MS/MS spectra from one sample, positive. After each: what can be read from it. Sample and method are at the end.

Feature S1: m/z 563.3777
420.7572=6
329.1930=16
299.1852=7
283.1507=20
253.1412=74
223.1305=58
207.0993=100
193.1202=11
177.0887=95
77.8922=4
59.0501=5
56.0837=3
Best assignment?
Formula candidates: C27H56NaO10+, score 0.26. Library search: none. It comes off at 5.4 min.

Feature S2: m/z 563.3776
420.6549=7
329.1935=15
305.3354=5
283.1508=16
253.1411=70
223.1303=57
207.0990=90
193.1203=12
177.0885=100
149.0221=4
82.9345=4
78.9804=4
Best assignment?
Formula candidates: C27H56NaO10+, score 0.40. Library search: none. It comes off at 5.4 min.

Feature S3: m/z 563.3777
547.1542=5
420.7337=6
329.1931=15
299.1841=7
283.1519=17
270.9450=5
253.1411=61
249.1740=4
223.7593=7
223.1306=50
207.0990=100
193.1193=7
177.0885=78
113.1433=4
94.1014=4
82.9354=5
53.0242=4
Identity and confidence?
Formula candidates: C27H56NaO10+, score 0.34. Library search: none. It comes off at 5.4 min.

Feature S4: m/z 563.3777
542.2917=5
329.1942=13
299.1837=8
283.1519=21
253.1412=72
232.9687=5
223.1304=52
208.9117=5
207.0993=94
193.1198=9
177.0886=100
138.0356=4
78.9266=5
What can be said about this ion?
Formula candidates: C27H56NaO10+, score 0.31. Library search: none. It comes off at 5.4 min.

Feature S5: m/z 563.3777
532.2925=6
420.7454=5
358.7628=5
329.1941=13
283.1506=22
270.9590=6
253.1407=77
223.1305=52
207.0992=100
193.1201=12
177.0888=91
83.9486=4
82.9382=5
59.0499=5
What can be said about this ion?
Formula candidates: C27H56NaO10+, score 0.33. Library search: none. It comes off at 5.4 min.

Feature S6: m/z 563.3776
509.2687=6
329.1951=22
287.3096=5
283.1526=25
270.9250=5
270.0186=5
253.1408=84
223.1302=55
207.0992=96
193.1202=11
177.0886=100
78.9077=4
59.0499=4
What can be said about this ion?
Formula candidates: C27H56NaO10+, score 0.16. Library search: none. It comes off at 5.5 min.

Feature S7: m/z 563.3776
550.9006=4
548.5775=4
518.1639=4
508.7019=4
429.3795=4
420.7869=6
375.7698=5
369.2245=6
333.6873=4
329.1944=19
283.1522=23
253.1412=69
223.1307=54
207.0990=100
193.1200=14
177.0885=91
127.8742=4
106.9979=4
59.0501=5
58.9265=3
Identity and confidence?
Formula candidates: C27H56NaO10+, score 0.16. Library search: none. It comes off at 5.5 min.

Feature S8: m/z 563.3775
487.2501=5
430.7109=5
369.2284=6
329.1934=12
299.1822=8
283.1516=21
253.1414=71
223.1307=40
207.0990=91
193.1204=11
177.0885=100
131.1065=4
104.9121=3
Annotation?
Formula candidates: C27H56NaO10+, score 0.17. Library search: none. It comes off at 5.5 min.

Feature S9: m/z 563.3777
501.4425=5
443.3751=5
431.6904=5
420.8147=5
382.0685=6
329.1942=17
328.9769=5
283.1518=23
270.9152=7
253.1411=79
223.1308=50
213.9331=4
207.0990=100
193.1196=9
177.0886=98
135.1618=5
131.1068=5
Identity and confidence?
Fragments with one fitting formula: 131.1068 C7H15O2+. Formula candidates: C27H56NaO10+, score 0.29. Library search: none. It comes off at 5.5 min.

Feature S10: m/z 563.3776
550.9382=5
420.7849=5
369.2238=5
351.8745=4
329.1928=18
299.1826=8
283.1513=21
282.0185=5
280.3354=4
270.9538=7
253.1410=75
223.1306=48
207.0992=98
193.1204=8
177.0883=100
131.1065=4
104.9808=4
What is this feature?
Formula candidates: C27H56NaO10+, score 0.18. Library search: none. It comes off at 5.5 min.

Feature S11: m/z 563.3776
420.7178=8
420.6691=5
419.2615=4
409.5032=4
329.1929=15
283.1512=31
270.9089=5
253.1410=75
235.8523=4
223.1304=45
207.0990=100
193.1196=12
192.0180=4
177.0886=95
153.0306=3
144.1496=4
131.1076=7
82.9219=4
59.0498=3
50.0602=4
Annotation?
Fragments with one fitting formula: 131.1076 C7H15O2+. Formula candidates: C27H56NaO10+, score 0.23. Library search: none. It comes off at 5.5 min.

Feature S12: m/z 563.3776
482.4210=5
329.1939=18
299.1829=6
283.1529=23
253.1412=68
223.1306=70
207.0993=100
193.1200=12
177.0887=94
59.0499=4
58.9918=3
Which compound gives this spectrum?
Formula candidates: C27H56NaO10+, score 0.39. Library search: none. It comes off at 5.5 min.

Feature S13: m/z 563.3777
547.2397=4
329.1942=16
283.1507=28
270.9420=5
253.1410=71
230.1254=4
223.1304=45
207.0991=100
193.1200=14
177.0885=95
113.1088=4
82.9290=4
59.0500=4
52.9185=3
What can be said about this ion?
Formula candidates: C27H56NaO10+, score 0.33. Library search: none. It comes off at 5.5 min.

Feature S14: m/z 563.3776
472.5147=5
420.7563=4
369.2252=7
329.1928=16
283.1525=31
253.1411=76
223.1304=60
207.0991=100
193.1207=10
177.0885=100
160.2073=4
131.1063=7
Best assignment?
Formula candidates: C27H56NaO10+, score 0.16. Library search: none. It comes off at 5.6 min.

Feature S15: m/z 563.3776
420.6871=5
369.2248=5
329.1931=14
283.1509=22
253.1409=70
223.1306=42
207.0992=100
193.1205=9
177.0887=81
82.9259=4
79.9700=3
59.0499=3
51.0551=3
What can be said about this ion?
Formula candidates: C27H56NaO10+, score 0.17. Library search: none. It comes off at 5.6 min.

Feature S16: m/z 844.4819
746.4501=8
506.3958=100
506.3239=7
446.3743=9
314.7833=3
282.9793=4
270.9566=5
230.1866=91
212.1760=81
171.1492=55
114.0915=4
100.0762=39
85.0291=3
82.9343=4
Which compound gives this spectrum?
The ion is C44H71NNaO13+. Another ion of the same compound would help confirm this. It comes off at 5.6 min.

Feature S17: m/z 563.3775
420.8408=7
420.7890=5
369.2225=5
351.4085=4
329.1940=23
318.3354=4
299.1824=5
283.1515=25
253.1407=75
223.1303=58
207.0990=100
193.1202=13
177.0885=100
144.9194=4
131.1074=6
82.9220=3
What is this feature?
Fragments with one fitting formula: 131.1074 C7H15O2+. Formula candidates: C27H56NaO10+, score 0.31. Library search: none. It comes off at 5.6 min.

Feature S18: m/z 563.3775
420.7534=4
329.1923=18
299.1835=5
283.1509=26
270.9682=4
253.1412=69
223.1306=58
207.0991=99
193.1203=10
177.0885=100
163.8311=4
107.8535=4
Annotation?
Formula candidates: C27H56NaO10+, score 0.16. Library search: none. It comes off at 5.6 min.

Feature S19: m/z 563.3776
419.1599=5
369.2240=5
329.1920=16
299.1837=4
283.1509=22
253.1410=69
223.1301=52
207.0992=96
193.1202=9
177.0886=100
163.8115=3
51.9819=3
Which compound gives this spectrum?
Formula candidates: C27H56NaO10+, score 0.20. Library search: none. It comes off at 5.6 min.

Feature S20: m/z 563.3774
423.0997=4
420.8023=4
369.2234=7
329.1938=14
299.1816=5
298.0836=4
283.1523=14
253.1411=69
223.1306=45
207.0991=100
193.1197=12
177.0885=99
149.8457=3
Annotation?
Formula candidates: C27H56NaO10+, score 0.17. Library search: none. It comes off at 5.6 min.

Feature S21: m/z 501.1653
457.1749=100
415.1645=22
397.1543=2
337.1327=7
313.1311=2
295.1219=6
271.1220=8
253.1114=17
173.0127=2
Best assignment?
Losses from the precursor: CO2 to 457.1749, C3H2O3 to 415.1645. Formula candidates: C20H29N4O9S+, score 0.08. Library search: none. It comes off at 5.7 min.

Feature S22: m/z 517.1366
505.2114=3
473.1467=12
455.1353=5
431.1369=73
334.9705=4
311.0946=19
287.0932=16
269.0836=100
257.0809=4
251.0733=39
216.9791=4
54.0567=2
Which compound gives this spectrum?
Losses from the precursor: CO2 to 473.1467, C3H2O3 to 431.1369. Formula: undetermined. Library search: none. It comes off at 5.7 min.

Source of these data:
Sample origin: Lolium multiflorum
Mass spectrometer: Orbitrap Fusion
Sample: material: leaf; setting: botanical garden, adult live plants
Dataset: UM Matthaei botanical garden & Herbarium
Keywords: Plant peptides
MassIVE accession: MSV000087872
